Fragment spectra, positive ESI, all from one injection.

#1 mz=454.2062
strong (>30%): 345.1331 [C19H21O6+] 355.1539 [C21H23O5+ loss of CH9NO4] 373.1268 373.1655 [C21H25O6+ loss of CH7NO3] 383.1492 [C22H23O6+ loss of H9NO3] 391.1332 391.1845 [C17H29NO9+•] 401.1625 419.1303 419.1795 437.1326 437.1961
medium (5-30%): 109.0648 [C7H9O+] 111.0443 [C6H7O2+] 123.0808 147.0801 [C10H11O+] 173.0964 177.0904 [C11H13O2+] 241.1225 [C16H17O2+] 267.1392 271.1329 [C17H19O3+] 285.1487 [C18H21O3+] 299.1282 311.1282 [C19H19O4+] 313.1070 313.1436 [C19H21O4+] 327.1224 [C19H19O5+] 327.1596 [C20H23O4+] 329.1385 [C19H21O5+] 337.1429 [C21H21O4+] 341.1378 [C20H21O5+] 345.1705 [C20H25O5+] 359.1488 [C20H23O6+ loss of C2H9NO3] 363.1432 [C19H23O7+ loss of C3H9NO2] 377.1620 401.1201
Result: The ion is C22H32NO9+. (p = 0.97). Eluted at 4.7 min.

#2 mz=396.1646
strong (>30%): 315.1231 [C18H19O5+ loss of CH7NO3] 315.1593 333.1338 [C18H21O6+ loss of CH5NO2] 343.1173 [C19H19O6+ loss of 2 H2O + NH3] 343.1548 361.1280 [C19H21O7+ loss of H2O + NH3] 361.1659 379.1387 [C19H23O8+ loss of NH3] 379.1772 396.1606 [C19H26NO8+ precursor]
medium (5-30%): 171.1171 [C13H15+] 173.0963 183.1167 [C14H15+] 185.0958 [C13H13O+] 199.1121 [C14H15O+] 225.1278 [C16H17O+] 227.1072 [C15H15O2+] 227.1419 229.1218 [C15H17O2+] 241.1227 [C16H17O2+] 243.1376 [C16H19O2+] 245.1168 [C15H17O3+] 255.1379 [C17H19O2+] 269.1177 [C17H17O3+] 269.1522 271.1335 [C17H19O3+] 273.1136 283.1332 [C18H19O3+] 287.1282 [C17H19O4+] 297.1124 [C18H17O4+ loss of CH9NO4] 297.1487 301.1078 [C17H17O5+ loss of C2H9NO3] 301.1439 [C18H21O4+ loss of CH5NO4] 325.1441 333.1709 378.1525
Result: Likely formula C19H22O8 ([M+NH4]+, ion C19H26NO8+). (p = 0.89). Eluted at 4.7 min.

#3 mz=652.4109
strong (>30%): 89.0603 [C4H9O2+ from *CCOCCO] 133.0861
medium (5-30%): 87.0447 [C4H7O2+] 131.0705 [C6H11O3+] 177.1123 [C8H17O4+ from *CCOCCOCCOCCO]
weak (<5%): 175.0967 221.1386 635.3813
Result: [M+NH4]+ of C28H58O15, probably HO-PEG14-OH, OCCOCCOCCOCCOCCOCCOCCOCCOCCOCCOCCOCCOCCOCCO. Likely class: Organooxygen compounds. (p = 0.86). Eluted at 4.7 min.
Possible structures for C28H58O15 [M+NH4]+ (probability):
HO-PEG14-OH, OCCOCCOCCOCCOCCOCCOCCOCCOCCOCCOCCOCCOCCOCCO: 0.86
not listed: 0.14

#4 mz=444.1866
strong (>30%): 345.1335 [C19H21O6+ loss of CH9NO4] 363.1438 [C19H23O7+ loss of CH7NO3] 381.1552 [C19H25O8+ loss of CH5NO2] 391.1375 391.1768 409.1470 427.1591 [C20H27O10+ loss of NH3]
medium (5-30%): 95.0497 [C6H7O+] 99.0447 [C5H7O2+] 107.0860 [C8H11+] 109.0652 [C7H9O+] 119.0859 [C9H11+] 123.0804 125.0598 [C7H9O2+] 147.0800 [C10H11O+] 151.0752 [C9H11O2+] 161.0959 165.0907 [C10H13O2+] 173.0966 175.1116 [C12H15O+] 177.0905 [C11H13O2+] 187.1125 [C13H15O+] 191.0698 [C11H11O3+] 233.1164 [C14H17O3+] 245.1177 [C15H17O3+] 259.1320 [C16H19O3+] 303.1233 [C17H19O5+] 317.1389 [C18H21O5+] 319.1530 335.1492 [C18H23O6+] 345.1705 363.1825 373.1244 373.1670 381.1154 409.1887
Result: Likely formula C20H26O10 ([M+NH4]+, ion C20H30NO10+). (p = 0.79). Eluted at 4.8 min.

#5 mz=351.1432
strong (>30%): 333.1349 351.1439 [C18H23O7+ precursor]
medium (5-30%): 95.0497 [C6H7O+] 109.0650 [C7H9O+] 123.0807 135.0804 137.0599 [C8H9O2+] 149.0959 157.1011 [C12H13+] 159.0805 [C11H11O+] 161.0956 171.1161 [C13H15+] 173.0956 187.1111 [C13H15O+] 189.0905 [C12H13O2+] 199.1117 [C14H15O+] 201.1268 [C14H17O+] 203.1062 [C13H15O2+] 213.1275 [C15H17O+] 217.1216 [C14H17O2+] 227.1065 [C15H15O2+] 227.1425 [C16H19O+] 241.1218 [C16H17O2+] 245.1158 245.1525 269.1207 269.1523 287.1287 [C17H19O4+ loss of CH2O2 + H2O] 287.1644 297.1485 305.1394 [C17H21O5+ loss of CH2O2] 315.1235 [C18H19O5+ loss of 2 H2O] 315.1595 319.1258 333.1724 334.1302
Result: Likely formula C18H22O7 ([M+H]+, ion C18H23O7+). (p = 0.88). Eluted at 4.8 min.

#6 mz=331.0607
strong (>30%): 331.0616 [C14H17Cl2N2O3+ precursor]
medium (5-30%): 75.0447 [C3H7O2+] 176.0262 [C10H7ClN+] 188.9867 [C8H7Cl2O+] 203.0369 [C11H8ClN2+] 239.0135 [C11H9Cl2N2+ loss of C3H8O3]
weak (<5%): 81.0704 [C6H9+] 107.0859 [C8H11+] 109.0652 [C7H9O+] 119.0858 [C9H11+] 125.0153 [C7H6Cl+] 141.0657 [C6H9N2O2+] 145.1009 147.0808 149.0151 [C9H6Cl+] 153.0101 [C8H6ClO+] 158.9762 [C7H5Cl2+] 170.9761 [C8H5Cl2+] 172.9924 [C8H7Cl2+] 184.9917 [C9H7Cl2+] 189.0913 190.9836 194.0366 [C10H9ClNO+] 212.0025 [C10H8Cl2N+] 225.1280 229.1234 239.1438 267.1365 278.1460 285.1501 296.1219 296.1578 299.1039 299.1389 313.1129 313.1468
Result: [M+H]+ of C14H16Cl2N2O3; best candidate, uncertain: OCC(O)COC(Cn1ccnc1)c1ccc(Cl)cc1Cl. (p = 0.51). Eluted at 4.8 min.
Possible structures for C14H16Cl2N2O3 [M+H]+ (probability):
OCC(O)COC(Cn1ccnc1)c1ccc(Cl)cc1Cl: 0.51
not listed: 0.49

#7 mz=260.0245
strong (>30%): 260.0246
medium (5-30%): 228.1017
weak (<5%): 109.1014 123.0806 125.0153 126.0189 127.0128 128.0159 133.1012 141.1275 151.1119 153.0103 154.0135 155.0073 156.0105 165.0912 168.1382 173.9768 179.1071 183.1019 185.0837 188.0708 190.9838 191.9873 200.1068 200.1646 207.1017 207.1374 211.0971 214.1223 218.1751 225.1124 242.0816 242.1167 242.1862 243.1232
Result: Low-mass fragments fit 126.0189 C5H4NO3+. Formula: undetermined. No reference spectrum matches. Eluted at 4.9 min.

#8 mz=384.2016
strong (>30%): 285.1489 [C18H21O3+ loss of CH9NO4] 303.1230 [C17H19O5+ loss of C2H11NO2] 303.1592 [C18H23O4+ loss of CH7NO3] 321.1335 [C17H21O6+ loss of C2H9NO] 321.1701 [C18H25O5+ loss of CH5NO2] 331.1178 331.1544 [C19H23O5+ loss of 2 H2O + NH3] 349.1278 349.1654 [C19H25O6+ loss of H2O + NH3] 367.1387 367.1762 [C19H27O7+ loss of NH3]
medium (5-30%): 123.0806 171.1168 [C13H15+] 173.0960 187.1116 [C13H15O+] 199.1117 [C14H15O+] 201.1273 [C14H17O+] 215.1068 229.1226 231.1371 [C15H19O2+] 233.1168 [C14H17O3+] 243.1014 243.1379 [C16H19O2+] 247.1325 [C15H19O3+] 257.1178 [C16H17O3+] 257.1535 [C17H21O2+] 259.1333 [C16H19O3+] 261.1124 261.1479 [C16H21O3+] 271.1334 [C17H19O3+] 275.1281 [C16H19O4+] 285.1128 [C17H17O4+ loss of C2H13NO3] 289.1077 [C16H17O5+ loss of C3H13NO2] 289.1440 [C17H21O4+ loss of C2H9NO3] 307.1183 [C16H19O6+ loss of C3H11NO] 313.1438 [C19H21O4+ loss of H9NO3]
Result: Likely formula C19H26O7 ([M+NH4]+, ion C19H30NO7+). (p = 0.98). Eluted at 4.9 min.

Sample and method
Source given for the study: environmental samples
Mass spectrometer: Q Exactive
Preparation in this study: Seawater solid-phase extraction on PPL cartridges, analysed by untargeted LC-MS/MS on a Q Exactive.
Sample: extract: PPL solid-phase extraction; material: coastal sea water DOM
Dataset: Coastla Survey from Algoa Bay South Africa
